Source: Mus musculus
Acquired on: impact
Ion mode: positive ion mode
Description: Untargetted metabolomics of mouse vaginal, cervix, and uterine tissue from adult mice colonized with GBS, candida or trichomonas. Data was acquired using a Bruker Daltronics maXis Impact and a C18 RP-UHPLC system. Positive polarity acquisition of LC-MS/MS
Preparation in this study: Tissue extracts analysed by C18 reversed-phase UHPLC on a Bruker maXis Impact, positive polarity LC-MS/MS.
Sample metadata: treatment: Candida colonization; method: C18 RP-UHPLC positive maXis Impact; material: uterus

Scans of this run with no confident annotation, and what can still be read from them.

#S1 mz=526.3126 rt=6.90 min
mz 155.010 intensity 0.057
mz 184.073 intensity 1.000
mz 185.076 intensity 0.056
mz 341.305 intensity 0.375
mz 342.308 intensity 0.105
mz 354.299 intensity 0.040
Tentatively the lipid LPS 18:0 (C24H48NO9P, [M+H]+). (p = 0.57).
Peak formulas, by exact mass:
155.010 = C3H8O5P+
184.073 = C5H15NO4P+
341.305 = C21H41O3+ loss of C3H8NO6P
354.299 = C21H40NO3+ loss of C3H9O6P

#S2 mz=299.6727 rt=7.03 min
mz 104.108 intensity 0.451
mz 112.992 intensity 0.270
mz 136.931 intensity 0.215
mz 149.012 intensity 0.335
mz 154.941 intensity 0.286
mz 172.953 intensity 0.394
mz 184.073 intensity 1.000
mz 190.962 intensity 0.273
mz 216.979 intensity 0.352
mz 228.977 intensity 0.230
No confident match or formula.

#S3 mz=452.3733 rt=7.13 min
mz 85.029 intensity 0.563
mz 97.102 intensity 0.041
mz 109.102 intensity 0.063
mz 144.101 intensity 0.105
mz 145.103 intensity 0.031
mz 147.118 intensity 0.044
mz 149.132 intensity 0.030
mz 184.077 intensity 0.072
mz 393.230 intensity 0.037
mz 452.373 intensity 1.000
Ion formula C27H50NO4+; adduct and structure open.

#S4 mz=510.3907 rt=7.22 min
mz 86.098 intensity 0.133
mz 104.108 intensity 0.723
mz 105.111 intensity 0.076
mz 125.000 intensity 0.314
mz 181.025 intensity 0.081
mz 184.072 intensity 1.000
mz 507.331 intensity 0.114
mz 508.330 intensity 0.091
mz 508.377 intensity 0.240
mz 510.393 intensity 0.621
Ion formula C26H57NO6P+; adduct and structure open. A better scan would help confirm this.

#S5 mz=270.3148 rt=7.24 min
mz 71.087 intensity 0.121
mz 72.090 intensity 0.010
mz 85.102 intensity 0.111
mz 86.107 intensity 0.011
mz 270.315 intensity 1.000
Ion formula C18H40N+; adduct and structure open.

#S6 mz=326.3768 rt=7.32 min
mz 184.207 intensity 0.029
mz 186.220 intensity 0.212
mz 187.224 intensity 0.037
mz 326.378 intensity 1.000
Ion formula C22H48N+; adduct and structure open. A better scan would help confirm this.

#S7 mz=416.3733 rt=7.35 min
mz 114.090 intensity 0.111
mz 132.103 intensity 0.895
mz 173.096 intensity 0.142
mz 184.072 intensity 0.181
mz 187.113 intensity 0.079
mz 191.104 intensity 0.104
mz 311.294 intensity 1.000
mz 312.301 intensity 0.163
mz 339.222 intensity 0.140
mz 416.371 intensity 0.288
Ion C24H50NO4+, likely [M+H]+ of C24H49NO4; structure open. This ion alone may not settle the call. (p = 0.70).
Peak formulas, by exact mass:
114.090 = C6H12NO+
132.103 = C6H14NO2+
311.294 = C20H39O2+ loss of C4H11NO2
416.371 = precursor

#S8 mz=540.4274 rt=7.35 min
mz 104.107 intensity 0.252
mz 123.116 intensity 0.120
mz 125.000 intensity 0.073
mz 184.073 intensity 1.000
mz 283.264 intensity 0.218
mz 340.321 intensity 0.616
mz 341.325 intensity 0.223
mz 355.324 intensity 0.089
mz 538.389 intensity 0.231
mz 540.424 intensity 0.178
Fragments with one fitting formula: 123.116 C9H15+, 104.107 C5H14NO+. Often a marker: 104.107 (choline); isomers are possible.

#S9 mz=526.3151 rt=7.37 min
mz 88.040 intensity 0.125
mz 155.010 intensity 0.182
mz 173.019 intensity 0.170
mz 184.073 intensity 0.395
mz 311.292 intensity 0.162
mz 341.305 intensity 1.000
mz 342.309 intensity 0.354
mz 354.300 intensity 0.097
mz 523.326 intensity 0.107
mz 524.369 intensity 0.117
Tentatively the lipid LPS 18:0 (C24H48NO9P, [M+H]+). (p = 0.56).
Peak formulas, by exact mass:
155.010 = C3H8O5P+
184.073 = C5H15NO4P+
341.305 = C21H41O3+ loss of C3H8NO6P
354.300 = C21H40NO3+ loss of C3H9O6P

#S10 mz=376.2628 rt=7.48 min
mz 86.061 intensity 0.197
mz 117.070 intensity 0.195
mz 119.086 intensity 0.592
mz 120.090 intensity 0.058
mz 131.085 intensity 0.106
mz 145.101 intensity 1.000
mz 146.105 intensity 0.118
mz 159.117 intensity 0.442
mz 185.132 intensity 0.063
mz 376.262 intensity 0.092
Ion formula probably C26H34NO+. (p = 0.58).
Peak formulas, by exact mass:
117.070 = C9H9+
119.086 = C9H11+
131.085 = C10H11+
145.101 = C11H13+
159.117 = C12H15+
185.132 = C14H17+ loss of C12H17NO
376.262 = precursor

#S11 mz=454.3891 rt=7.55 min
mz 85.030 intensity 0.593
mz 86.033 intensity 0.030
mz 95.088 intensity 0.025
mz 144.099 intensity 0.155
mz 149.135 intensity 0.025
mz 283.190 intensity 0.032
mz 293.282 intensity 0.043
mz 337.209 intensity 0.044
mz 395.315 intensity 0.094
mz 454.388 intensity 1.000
Ion formula C27H52NO4+; adduct and structure open. A better scan would help confirm this.

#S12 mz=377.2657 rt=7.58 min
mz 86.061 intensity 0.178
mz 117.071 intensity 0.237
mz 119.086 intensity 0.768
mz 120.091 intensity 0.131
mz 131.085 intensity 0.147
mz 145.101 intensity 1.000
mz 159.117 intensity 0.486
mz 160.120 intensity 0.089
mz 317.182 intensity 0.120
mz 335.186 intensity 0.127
Tentatively the lipid MG 18:2 (C21H38O4, [M+Na]+). This ion alone may not settle the call. (p = 0.68).
Peak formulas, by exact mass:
119.086 = C9H11+
131.085 = C10H11+
145.101 = C11H13+
159.117 = C12H15+

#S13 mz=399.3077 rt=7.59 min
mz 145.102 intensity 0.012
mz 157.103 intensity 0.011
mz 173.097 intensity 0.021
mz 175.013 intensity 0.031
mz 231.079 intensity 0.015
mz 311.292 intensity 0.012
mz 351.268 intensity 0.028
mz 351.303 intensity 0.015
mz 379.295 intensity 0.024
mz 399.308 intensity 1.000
Fragments with one fitting formula: 145.102 C11H13+.

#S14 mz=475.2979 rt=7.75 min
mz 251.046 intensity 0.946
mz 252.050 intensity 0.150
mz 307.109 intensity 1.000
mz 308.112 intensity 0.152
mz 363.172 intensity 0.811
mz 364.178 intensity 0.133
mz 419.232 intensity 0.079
Tentatively bis(2,4-ditert-butylphenyl) hydrogen phosphate, CC(C)(C)c1ccc(OP(=O)(O)Oc2ccc(C(C)(C)C)cc2C(C)(C)C)c(C(C)(C)C)c1 (C28H43O4P, [M+H]+). A better scan would help confirm this. (p = 0.64).
Peak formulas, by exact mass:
307.109 = C16H20O4P+ loss of C12H24
363.172 = C20H28O4P+ loss of C8H16
Possible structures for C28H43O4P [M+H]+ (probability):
64% bis(2,4-ditert-butylphenyl) hydrogen phosphate, CC(C)(C)c1ccc(OP(=O)(O)Oc2ccc(C(C)(C)C)cc2C(C)(C)C)c(C(C)(C)C)c1
36% not listed

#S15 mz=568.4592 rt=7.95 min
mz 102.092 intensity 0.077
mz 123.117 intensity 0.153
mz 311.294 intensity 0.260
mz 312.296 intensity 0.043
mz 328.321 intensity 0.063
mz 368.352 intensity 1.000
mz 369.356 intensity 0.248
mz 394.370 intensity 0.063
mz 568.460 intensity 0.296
Ion C33H62NO6+, likely [M+H]+ of C33H61NO6; structure open. (p = 0.85).
Peak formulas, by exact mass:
102.092 = C5H12NO+
123.117 = C9H15+
311.294 = C20H39O2+
328.321 = C20H42NO2+
368.352 = C23H46NO2+
394.370 = C25H48NO2+ loss of C8H14O4
568.460 = precursor
Possible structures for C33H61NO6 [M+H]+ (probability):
21% CCCCCCCCCCCCCCCCCC(=O)OCCN1C(C)(C)CC(OC(=O)CCC(=O)O)CC1(C)C (in silico)
79% not listed

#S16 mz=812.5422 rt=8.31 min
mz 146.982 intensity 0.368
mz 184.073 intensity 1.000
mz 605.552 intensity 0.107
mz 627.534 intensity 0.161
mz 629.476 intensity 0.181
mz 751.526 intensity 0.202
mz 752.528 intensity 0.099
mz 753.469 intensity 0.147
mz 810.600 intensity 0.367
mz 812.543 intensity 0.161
Ion formula probably C44H79NO10P+. A better scan would help confirm this. (p = 0.89).
Peak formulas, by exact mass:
184.073 = C5H15NO4P+
605.552 = C39H73O4+
627.534 = C41H71O4+ loss of C3H8NO6P
751.526 = C43H76O8P+ loss of CH3NO2
753.469 = C41H70O10P+ loss of C3H9N
812.543 = precursor

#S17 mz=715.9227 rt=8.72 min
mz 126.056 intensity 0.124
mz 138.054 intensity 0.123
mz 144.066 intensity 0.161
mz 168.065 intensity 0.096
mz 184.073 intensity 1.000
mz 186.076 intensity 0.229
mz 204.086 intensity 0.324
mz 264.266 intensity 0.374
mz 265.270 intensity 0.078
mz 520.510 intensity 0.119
Fragments with one fitting formula: 144.066 C6H10NO3+, 126.056 C6H8NO2+.

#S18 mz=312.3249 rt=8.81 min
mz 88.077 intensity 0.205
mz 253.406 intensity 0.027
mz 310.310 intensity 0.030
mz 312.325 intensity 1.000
Ion formula C20H42NO+; adduct and structure open. A better scan would help confirm this.

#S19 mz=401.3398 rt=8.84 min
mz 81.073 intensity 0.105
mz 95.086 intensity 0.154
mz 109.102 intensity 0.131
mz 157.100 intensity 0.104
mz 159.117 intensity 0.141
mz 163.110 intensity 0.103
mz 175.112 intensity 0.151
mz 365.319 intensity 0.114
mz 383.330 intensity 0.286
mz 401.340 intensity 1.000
Ion C27H45O2+, likely [M+H]+ of C27H44O2; structure open. Likely class: Steroids and steroid derivatives. A better scan would help confirm this. (p = 0.85).
Peak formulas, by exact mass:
95.086 = C7H11+
109.102 = C8H13+
159.117 = C12H15+
175.112 = C12H15O+
365.319 = C27H41+ loss of 2 H2O
383.330 = C27H43O+ loss of H2O
401.340 = precursor
Possible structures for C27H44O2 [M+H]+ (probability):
37% 7-Oxocholesterol, CC(C)CCCC(C)C1CCC2C3C(=O)C=C4CC(O)CCC4(C)C3CCC12C
6% CC(C)CCCC(C)C1CCC2C3C=CC45OC4C(O)CCC5(C)C3CCC12C
6% alfacalcidol, C=C1C(=CC=C2CCCC3(C)C2CCC3C(C)CCCC(C)C)CC(O)CC1O
5% CC(C)CCCC(C)C1CCC2C3CC=C4CC(O)CC(=O)C4(C)C3CCC12C
4% CC(C)CCCC(C)C1CCC2C3C(=O)C=C4CCCC(O)C4(C)C3CCC12C
42% not listed

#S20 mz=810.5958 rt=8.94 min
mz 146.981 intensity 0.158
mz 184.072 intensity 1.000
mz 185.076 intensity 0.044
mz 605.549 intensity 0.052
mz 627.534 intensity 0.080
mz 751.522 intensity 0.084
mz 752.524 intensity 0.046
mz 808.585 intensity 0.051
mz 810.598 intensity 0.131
Ion formula probably C44H86NNaO8P+. This ion alone may not settle the call.

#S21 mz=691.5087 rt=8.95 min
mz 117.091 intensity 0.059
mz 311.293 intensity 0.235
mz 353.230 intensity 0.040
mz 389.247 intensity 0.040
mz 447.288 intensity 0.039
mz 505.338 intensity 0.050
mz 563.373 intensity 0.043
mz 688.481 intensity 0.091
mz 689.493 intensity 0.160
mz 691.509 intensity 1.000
Ion formula probably C39H72NaO8+. A better scan would help confirm this.

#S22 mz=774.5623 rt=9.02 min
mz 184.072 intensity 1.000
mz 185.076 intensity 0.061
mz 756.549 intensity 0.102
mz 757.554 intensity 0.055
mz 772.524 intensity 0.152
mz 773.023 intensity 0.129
Ion formula C42H81NO9P+; adduct and structure open. A better scan would help confirm this.

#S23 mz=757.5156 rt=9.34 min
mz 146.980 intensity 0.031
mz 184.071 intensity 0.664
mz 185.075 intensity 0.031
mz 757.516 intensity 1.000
Ion formula probably C40H74N2O9P+. A better scan would help confirm this.

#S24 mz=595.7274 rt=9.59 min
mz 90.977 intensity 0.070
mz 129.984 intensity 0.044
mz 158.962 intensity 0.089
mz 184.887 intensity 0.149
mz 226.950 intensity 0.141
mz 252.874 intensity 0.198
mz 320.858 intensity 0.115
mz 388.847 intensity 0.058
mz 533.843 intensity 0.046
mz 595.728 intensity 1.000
Likely inorganic or metal-containing ion. (p = 0.80)

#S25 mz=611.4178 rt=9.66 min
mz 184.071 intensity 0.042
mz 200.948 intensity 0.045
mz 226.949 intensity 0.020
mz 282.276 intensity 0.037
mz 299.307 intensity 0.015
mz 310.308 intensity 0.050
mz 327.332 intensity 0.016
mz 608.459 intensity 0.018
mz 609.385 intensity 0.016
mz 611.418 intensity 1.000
Ion formula probably C33H60N2O6P+. A better scan would help confirm this.

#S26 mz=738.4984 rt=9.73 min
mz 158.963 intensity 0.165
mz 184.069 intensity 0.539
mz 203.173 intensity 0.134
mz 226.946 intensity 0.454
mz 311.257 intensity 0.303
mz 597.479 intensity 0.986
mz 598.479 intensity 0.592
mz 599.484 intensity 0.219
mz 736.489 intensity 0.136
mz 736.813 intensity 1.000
Neutral losses: C2H8NO4P to 597.479.

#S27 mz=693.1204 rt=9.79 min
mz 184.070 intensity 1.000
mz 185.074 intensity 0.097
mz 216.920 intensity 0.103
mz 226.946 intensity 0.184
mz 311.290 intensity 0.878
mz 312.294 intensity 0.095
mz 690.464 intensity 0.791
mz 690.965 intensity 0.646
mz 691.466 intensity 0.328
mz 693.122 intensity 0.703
Likely inorganic or metal-containing ion. A better scan would help confirm this. (p = 0.78)

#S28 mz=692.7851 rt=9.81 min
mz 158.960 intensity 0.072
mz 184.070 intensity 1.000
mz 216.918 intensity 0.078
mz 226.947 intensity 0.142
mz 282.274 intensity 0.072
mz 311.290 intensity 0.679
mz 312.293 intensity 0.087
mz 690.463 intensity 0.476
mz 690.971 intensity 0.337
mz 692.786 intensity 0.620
Likely inorganic or metal-containing ion. A better scan would help confirm this. (p = 0.78)

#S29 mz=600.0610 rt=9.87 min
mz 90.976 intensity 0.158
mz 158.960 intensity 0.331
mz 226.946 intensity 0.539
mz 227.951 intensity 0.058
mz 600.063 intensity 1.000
Likely inorganic or metal-containing ion. A better scan would help confirm this. (p = 0.78)

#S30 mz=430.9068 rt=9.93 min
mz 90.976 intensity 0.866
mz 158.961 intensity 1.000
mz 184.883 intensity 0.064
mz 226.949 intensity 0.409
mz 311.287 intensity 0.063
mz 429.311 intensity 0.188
Likely inorganic or metal-containing ion. (p = 0.80)

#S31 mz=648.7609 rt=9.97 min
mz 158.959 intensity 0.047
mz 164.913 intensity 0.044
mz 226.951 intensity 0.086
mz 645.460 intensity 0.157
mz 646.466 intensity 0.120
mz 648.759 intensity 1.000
Likely inorganic or metal-containing ion. A better scan would help confirm this. (p = 0.78)

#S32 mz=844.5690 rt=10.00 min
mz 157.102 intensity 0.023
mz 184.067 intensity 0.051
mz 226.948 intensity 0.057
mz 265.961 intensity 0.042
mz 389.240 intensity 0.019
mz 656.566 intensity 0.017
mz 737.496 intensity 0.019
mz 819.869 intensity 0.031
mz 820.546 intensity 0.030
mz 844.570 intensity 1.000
Ion formula probably C45H83NO11P+. A better scan would help confirm this.

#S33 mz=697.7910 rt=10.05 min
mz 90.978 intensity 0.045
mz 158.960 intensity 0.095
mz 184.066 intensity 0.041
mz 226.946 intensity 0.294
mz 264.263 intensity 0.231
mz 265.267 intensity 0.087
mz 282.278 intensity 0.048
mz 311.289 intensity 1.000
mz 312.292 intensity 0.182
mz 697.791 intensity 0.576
Likely inorganic or metal-containing ion. A better scan would help confirm this. (p = 0.78)

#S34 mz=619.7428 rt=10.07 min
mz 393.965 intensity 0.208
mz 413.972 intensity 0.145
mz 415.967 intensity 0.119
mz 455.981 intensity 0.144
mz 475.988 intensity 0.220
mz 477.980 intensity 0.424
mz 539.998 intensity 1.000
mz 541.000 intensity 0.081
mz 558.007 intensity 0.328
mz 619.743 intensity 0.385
Likely inorganic or metal-containing ion. (p = 0.80)
